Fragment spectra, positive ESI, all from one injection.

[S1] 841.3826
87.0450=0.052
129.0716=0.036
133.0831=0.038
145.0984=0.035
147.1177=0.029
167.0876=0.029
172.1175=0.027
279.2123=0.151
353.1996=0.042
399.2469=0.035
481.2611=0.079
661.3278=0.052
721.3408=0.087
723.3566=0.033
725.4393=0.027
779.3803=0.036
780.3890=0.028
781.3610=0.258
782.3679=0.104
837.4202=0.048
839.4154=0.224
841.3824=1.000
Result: Tentative composition C41H54N8NaO10+. This scan alone may not settle the call. Eluted at 6.1 min.
Peak formulas, by exact mass: 841.3824 = C41H54N8NaO10+ precursor; 781.3610 = C39H50N8NaO8+ (loss of C2H4O2); 279.2123 = C10H27N6O3+

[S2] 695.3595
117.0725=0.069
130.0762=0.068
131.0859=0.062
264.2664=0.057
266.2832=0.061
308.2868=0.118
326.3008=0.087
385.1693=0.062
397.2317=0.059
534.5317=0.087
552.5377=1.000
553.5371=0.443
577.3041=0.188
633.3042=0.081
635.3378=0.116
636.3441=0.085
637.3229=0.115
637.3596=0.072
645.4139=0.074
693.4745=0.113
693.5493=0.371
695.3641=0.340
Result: Tentative composition C36H55O13+. This scan alone may not settle the call. Much of the strong signal is not assigned to this ion. Eluted at 6.1 min.

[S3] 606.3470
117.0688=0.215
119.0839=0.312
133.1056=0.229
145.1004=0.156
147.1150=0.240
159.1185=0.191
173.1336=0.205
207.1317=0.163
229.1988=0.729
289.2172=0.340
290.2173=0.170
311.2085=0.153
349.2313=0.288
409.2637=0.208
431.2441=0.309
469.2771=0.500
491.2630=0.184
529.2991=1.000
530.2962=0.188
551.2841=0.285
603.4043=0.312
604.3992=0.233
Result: Tentative composition C29H52NO12+. This scan alone may not settle the call. Eluted at 6.1 min.

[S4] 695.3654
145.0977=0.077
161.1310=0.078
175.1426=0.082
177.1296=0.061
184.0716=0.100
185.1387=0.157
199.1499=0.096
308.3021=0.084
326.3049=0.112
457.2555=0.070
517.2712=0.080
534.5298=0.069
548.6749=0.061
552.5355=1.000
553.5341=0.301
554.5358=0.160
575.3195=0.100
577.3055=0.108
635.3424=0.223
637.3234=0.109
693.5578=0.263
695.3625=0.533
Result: Tentative composition C36H55O13+. This scan alone may not settle the call. Much of the strong signal is not assigned to this ion. Eluted at 6.1 min.

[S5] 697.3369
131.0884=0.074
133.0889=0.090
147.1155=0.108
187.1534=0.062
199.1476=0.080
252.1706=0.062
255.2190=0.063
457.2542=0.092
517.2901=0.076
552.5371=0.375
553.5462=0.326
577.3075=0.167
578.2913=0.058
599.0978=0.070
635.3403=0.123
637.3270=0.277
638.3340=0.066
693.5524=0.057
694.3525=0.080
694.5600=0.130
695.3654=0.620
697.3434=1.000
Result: Tentative composition C33H54NaO14+. This scan alone may not settle the call. Eluted at 6.1 min.

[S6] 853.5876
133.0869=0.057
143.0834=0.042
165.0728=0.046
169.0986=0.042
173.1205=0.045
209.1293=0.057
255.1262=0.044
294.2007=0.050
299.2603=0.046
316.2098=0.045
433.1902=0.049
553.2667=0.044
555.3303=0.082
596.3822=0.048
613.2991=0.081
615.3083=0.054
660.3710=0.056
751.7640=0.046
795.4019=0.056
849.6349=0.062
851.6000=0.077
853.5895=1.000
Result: Tentative composition C42H86NaO15+. This ion alone may not settle the call. Eluted at 6.1 min.

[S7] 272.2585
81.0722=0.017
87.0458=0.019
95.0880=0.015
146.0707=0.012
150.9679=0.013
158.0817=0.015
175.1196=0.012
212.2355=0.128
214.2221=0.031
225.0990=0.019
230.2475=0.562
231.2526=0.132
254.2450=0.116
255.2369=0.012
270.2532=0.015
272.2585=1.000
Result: Ion C16H34NO2+, likely [M+H]+ of C16H33NO2; structure open. This scan alone may not settle the call. Eluted at 6.1 min.
Peak formulas, by exact mass: 272.2585 = C16H34NO2+ precursor; 230.2475 = C14H32NO+ (loss of C2H2O); 212.2355 = C14H30N+ (loss of C2H4O2)

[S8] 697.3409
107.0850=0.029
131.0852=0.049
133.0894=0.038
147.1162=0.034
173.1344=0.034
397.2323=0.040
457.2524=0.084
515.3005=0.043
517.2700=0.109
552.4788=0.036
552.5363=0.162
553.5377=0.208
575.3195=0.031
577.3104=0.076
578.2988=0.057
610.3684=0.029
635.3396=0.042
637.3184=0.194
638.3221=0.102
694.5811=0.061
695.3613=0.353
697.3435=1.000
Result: Tentative composition C33H54NaO14+. This scan alone may not settle the call. Eluted at 6.1 min.

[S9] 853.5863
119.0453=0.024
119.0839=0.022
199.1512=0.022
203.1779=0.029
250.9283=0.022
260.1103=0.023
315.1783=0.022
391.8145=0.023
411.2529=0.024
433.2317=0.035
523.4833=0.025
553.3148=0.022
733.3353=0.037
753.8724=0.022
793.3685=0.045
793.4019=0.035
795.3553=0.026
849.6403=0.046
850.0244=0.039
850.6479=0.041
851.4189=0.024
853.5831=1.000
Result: Tentative composition C42H86NaO15+. This ion alone may not settle the call. Eluted at 6.2 min.

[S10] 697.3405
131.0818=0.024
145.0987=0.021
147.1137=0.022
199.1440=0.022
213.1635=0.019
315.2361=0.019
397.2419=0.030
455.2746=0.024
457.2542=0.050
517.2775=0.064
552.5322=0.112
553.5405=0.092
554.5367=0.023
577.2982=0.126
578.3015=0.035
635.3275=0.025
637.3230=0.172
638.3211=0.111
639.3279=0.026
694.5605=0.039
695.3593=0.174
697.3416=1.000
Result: Tentative composition C33H54NaO14+. This scan alone may not settle the call. Eluted at 6.2 min.

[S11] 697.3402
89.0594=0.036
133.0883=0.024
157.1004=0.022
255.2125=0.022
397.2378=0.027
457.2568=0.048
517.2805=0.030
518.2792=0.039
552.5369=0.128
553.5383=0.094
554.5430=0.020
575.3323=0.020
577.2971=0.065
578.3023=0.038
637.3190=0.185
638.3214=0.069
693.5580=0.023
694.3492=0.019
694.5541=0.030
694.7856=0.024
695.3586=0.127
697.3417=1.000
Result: Tentative composition C33H54NaO14+. This scan alone may not settle the call. Eluted at 6.2 min.

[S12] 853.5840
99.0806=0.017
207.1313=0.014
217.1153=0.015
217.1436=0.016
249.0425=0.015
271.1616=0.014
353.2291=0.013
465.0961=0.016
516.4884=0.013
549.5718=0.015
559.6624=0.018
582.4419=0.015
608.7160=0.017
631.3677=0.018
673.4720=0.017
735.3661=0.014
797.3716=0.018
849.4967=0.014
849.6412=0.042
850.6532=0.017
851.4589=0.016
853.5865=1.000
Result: Tentative composition C42H86NaO15+. This ion alone may not settle the call. Eluted at 6.2 min.

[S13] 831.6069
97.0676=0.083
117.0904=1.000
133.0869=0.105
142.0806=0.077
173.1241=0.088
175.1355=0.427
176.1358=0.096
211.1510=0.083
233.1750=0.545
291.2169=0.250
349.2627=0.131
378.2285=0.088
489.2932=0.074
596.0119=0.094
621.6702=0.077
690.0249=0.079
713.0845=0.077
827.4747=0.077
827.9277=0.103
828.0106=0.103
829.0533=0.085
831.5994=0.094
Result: Likely CC(O)COC(C)COC(C)COC(C)COC(C)COC(C)COC(C)COC(C)COC(C)COC(C)COC(C)COC(C)COC(C)COC(C)CO (C42H86O15, [M+H]+). Eluted at 6.2 min.
Candidates for C42H86O15 [M+H]+, with the chance of each: CC(O)COC(C)COC(C)COC(C)COC(C)COC(C)COC(C)COC(C)COC(C)COC(C)COC(C)COC(C)COC(C)COC(C)CO 71%; not listed 29%
Peak formulas, by exact mass: 831.5994 = C42H87O15+ precursor; 291.2169 = C15H31O5+; 233.1750 = C12H25O4+; 117.0904 = C6H13O2+

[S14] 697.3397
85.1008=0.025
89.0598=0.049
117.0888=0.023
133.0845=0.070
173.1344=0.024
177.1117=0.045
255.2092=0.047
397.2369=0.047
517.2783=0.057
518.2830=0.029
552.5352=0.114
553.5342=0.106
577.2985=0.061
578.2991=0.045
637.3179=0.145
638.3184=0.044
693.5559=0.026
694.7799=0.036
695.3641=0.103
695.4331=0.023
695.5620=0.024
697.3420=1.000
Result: Tentative composition C33H54NaO14+. This scan alone may not settle the call. Eluted at 6.2 min.

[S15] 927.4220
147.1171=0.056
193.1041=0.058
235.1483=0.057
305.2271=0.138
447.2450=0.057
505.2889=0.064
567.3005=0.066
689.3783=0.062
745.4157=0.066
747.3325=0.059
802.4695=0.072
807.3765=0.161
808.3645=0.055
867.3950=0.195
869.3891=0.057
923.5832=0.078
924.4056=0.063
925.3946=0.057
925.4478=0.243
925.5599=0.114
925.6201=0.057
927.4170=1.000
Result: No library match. No formula scored well. By mass alone: 147.1171 C11H15+. Eluted at 6.2 min.

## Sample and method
Sample origin: Homo sapiens
MS platform: maXis
Study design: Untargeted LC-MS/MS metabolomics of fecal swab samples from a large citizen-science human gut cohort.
Clinical group: unhealthy (not otherwise specified)
Material: feces
Extract: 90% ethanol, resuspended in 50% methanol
Project: AmericanGut3K dataset
